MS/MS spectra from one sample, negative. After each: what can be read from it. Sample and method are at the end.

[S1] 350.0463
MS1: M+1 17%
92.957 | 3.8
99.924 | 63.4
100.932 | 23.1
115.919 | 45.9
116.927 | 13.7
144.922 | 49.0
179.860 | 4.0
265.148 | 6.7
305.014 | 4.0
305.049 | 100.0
Likely inorganic or metal-containing ion. It comes off at 1.5 min. CE 21.5.

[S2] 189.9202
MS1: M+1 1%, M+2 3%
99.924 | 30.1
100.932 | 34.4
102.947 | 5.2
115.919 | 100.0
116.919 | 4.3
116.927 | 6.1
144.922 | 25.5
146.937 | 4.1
Likely inorganic or metal-containing ion. It comes off at 1.4 min. CE 21.5.

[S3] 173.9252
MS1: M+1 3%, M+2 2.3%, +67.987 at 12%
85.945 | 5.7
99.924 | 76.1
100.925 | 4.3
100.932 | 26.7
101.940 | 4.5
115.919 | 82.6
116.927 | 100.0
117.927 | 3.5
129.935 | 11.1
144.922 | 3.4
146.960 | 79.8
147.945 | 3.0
Likely inorganic or metal-containing ion. It comes off at 1.5 min. CE 21.5.

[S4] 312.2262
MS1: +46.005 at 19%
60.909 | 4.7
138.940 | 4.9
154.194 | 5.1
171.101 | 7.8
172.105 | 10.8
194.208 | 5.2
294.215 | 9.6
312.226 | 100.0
The ion is C18H31O4-. What was isolated is the M+1 isotope of that ion. It comes off at 1.4 min. CE 21.5.

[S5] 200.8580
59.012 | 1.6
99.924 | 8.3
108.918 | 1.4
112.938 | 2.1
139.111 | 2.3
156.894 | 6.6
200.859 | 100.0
Likely inorganic or metal-containing ion. The spectrum may be mixed. It comes off at 1.4 min. CE 21.5.

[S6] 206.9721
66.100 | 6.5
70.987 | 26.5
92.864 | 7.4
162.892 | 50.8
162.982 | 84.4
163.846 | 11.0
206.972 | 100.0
Likely inorganic or metal-containing ion. It comes off at 1.5 min. CE 21.5.

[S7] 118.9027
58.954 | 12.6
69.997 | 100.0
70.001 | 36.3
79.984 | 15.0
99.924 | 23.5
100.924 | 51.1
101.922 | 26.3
Likely inorganic or metal-containing ion. This scan alone may not settle the call. The spectrum may be mixed. It comes off at 1.5 min. CE 21.5.

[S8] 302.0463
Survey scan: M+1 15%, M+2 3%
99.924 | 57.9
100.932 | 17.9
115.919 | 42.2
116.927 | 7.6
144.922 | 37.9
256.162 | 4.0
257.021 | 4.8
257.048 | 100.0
Likely inorganic or metal-containing ion. It comes off at 1.5 min. CE 21.5.

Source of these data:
Organism: Solanum lycopersicum
Acquired on: Thermo Q Exactive Plus Orbitrap
Method: C30 reversed phase, negative mode
Treatment: hypoxia (48 h waterlogging)
Extract: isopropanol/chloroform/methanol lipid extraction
Strain: Moneymaker
Material: roots
Sample: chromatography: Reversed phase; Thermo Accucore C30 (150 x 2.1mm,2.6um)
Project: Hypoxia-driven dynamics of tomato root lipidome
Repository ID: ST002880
